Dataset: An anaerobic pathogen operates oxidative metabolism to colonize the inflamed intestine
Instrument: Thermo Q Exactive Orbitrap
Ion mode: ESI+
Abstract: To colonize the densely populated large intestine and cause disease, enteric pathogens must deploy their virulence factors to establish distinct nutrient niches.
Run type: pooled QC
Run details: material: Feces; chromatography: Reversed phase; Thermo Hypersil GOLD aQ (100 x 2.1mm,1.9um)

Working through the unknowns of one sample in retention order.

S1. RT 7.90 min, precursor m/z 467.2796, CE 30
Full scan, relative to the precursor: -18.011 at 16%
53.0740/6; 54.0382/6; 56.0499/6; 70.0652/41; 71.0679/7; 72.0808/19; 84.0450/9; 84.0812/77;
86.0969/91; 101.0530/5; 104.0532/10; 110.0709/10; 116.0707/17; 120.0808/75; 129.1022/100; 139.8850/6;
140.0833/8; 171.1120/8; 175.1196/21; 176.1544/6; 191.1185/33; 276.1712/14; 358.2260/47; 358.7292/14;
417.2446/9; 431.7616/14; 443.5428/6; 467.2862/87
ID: Small ions: 129.1022 C6H13N2O+, 120.0808 C8H10N+, 116.0707 C5H10NO2+, 110.0709 C5H8N3+, 86.0969 C5H12N+, 84.0812 C5H10N+, 84.0450 C4H6NO+, 72.0808 C4H10N+, 70.0652 C4H8N+, 56.0499 C3H6N+.

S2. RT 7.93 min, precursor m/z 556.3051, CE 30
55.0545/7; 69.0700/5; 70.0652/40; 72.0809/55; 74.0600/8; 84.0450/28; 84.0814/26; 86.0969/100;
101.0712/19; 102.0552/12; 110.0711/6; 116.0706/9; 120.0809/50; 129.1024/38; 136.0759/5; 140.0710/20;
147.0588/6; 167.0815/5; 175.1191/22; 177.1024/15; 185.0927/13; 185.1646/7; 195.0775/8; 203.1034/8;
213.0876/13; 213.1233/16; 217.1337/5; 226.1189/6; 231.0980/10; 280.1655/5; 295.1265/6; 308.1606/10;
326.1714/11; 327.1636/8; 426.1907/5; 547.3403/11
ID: Tentative formulas, best first: C27H46N3O7S+ (score 0.13, explains 92%). Small ions: 167.0815 C8H11N2O2+, 140.0710 C7H10NO2+, 136.0759 C8H10NO+, 129.1024 C6H13N2O+, 120.0809 C8H10N+, 116.0706 C5H10NO2+, 110.0711 C5H8N3+, 102.0552 C4H8NO2+, 101.0712 C4H9N2O+, 86.0969 C5H12N+, 84.0814 C5H10N+, 84.0450 C4H6NO+, 74.0600 C3H8NO+, 72.0809 C4H10N+, 70.0652 C4H8N+, 69.0700 C5H9+, 55.0545 C4H7+. The spectrum may be mixed.

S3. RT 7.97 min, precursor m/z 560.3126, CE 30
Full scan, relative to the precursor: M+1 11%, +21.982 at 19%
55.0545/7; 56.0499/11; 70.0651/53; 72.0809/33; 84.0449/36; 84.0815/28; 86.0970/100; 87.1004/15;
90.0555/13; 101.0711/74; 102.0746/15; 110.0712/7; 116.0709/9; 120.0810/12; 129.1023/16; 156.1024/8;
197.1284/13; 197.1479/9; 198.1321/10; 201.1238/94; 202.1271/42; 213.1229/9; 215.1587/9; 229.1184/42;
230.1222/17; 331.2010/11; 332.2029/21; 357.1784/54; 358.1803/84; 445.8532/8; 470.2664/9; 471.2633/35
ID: C24H43N6O9+; most likely C24H42N6O9 as [M+H]+. No structure assigned. The selected precursor is its M+1 isotope peak. (p = 0.76)

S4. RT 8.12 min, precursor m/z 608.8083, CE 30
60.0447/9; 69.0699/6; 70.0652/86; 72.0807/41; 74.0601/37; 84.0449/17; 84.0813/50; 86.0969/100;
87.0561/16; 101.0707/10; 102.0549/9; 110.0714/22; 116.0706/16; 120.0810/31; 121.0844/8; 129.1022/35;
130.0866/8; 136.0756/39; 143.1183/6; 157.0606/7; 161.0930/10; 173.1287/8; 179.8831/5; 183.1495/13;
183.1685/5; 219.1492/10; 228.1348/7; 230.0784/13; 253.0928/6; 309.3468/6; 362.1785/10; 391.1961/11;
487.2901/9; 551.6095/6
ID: Small ions: 173.1287 C8H17N2O2+, 157.0606 C6H9N2O3+, 143.1183 C7H15N2O+, 136.0756 C8H10NO+, 130.0866 C6H12NO2+, 129.1022 C6H13N2O+, 120.0810 C8H10N+, 116.0706 C5H10NO2+, 110.0714 C5H8N3+, 102.0549 C4H8NO2+, 101.0707 C4H9N2O+, 86.0969 C5H12N+, 84.0813 C5H10N+, 84.0449 C4H6NO+, 74.0601 C3H8NO+, 72.0807 C4H10N+, 70.0652 C4H8N+, 69.0699 C5H9+, 60.0447 C2H6NO+. The spectrum may be mixed.

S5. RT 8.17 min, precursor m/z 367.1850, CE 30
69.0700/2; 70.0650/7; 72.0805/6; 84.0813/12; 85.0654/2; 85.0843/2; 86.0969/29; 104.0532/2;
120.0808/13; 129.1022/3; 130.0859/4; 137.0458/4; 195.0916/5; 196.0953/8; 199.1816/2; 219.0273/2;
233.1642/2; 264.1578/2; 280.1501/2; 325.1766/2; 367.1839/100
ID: Ion formula probably C21H24N3O3+. The selected precursor is its M+1 isotope peak. (p = 0.69)

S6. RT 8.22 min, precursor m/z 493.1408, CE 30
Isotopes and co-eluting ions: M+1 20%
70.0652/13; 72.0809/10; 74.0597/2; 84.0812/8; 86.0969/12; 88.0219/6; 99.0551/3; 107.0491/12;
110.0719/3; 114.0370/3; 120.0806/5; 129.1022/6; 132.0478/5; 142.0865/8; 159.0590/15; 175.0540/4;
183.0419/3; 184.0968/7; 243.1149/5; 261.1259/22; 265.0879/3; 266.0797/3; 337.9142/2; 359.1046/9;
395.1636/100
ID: Precursor loses H3PO4 to 395.1636. Small ions: 142.0865 C7H12NO2+, 129.1022 C6H13N2O+, 107.0491 C7H7O+, 86.0969 C5H12N+, 84.0812 C5H10N+, 72.0809 C4H10N+, 70.0652 C4H8N+.

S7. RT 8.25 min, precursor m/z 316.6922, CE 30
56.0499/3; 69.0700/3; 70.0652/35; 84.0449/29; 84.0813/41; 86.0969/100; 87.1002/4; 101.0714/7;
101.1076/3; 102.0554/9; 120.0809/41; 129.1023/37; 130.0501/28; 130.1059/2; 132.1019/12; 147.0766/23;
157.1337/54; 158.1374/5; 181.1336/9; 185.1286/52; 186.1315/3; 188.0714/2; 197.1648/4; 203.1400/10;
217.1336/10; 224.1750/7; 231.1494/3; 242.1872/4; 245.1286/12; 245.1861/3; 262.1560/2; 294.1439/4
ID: Small ions: 102.0554 C4H8NO2+, 101.0714 C4H9N2O+, 86.0969 C5H12N+, 84.0813 C5H10N+, 84.0449 C4H6NO+, 70.0652 C4H8N+. The spectrum may be mixed.

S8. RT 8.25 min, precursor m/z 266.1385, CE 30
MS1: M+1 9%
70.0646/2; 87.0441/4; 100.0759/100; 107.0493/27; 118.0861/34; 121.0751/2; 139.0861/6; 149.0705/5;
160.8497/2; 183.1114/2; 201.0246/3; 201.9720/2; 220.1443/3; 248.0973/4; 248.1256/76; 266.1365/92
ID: Small ions: 118.0861 C5H12NO2+, 107.0493 C7H7O+, 100.0759 C5H10NO+.
